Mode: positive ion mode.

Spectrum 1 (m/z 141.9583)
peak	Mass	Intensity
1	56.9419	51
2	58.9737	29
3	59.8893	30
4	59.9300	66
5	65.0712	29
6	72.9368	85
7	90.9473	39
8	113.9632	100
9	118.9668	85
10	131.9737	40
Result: Reads as inorganic or metal-containing ion. Observed at 8.3 min. CE 35.

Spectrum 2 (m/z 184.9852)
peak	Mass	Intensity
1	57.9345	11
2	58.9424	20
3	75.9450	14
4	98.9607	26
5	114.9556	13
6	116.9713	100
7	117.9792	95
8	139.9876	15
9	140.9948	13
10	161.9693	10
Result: Reads as inorganic or metal-containing ion. Observed at 8.3 min. CE 35.

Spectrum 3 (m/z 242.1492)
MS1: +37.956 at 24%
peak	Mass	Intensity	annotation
1	72.0805	28	C4H10N+
2	86.0596	60	C4H8NO+
3	104.0344	24	C3H6NO3+
4	104.0389	26
5	129.1016	100	C6H13N2O+
6	139.8926	23
7	158.9556	24
8	172.1927	25
Result: Likely O=C(NCC(=O)N1CCCC1)C1CC(O)CN1 or a close isomer (C11H19N3O3, [M+H]+). Observed at 8.3 min. CE 35.
Possible structures for C11H19N3O3 [M+H]+ (probability): O=C(NCC(=O)N1CCCC1)C1CC(O)CN1 (0.73); other (0.27)

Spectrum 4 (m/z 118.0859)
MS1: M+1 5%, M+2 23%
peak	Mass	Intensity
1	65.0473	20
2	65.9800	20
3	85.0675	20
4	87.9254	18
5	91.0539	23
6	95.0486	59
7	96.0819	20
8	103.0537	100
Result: Composition C5H12NO2+; not identified further. Much of the strong signal is not assigned to this ion. Observed at 8.3 min. CE 35.

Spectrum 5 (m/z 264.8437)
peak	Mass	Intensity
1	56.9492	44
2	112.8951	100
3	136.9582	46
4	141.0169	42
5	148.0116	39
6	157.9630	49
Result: Reads as inorganic or metal-containing ion. Observed at 8.3 min. CE 35.

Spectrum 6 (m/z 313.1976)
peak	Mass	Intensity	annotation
1	70.0648	42	C4H8N+
2	98.0597	34	C5H8NO+
3	107.0140	12
4	125.9995	13
5	127.8710	13
6	129.1015	29	C6H13N2O+
7	143.0812	14	C6H11N2O2+
8	180.7922	13
9	203.1184	13
10	313.1974	100	C13H25N6O3+ (precursor)
Result: Ion formula probably C13H25N6O3+. A better scan would help confirm this. Observed at 8.3 min. CE 35.

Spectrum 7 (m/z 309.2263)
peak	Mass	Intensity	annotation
1	59.0488	100	C3H7O+
2	71.9171	20
3	74.0051	24
4	257.8752	28
5	297.8921	21
Result: Tentatively PPG (5), CC(O)COC(C)COC(C)COC(C)COC(C)CO (C15H32O6, [M+H]+). Observed at 8.3 min. CE 35.
Possible structures for C15H32O6 [M+H]+ (probability): PPG (5), CC(O)COC(C)COC(C)COC(C)COC(C)CO (0.51); other (0.49)

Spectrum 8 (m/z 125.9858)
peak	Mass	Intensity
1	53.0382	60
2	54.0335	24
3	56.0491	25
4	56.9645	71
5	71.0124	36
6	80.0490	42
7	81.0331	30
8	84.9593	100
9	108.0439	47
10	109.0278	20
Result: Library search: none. No confident formula. The spectrum may be mixed. Observed at 8.3 min. CE 35.

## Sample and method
Sample origin: Homo sapiens
Acquired on: Obitrap ID-X Tribrid
Method: HILIC, positive ESI, metabolomics
Material: tibial bone
Time: 2-10 days (fresh, pre-placement)
Decomposition stage: Fresh
Clinical group: deceased body donor
Title: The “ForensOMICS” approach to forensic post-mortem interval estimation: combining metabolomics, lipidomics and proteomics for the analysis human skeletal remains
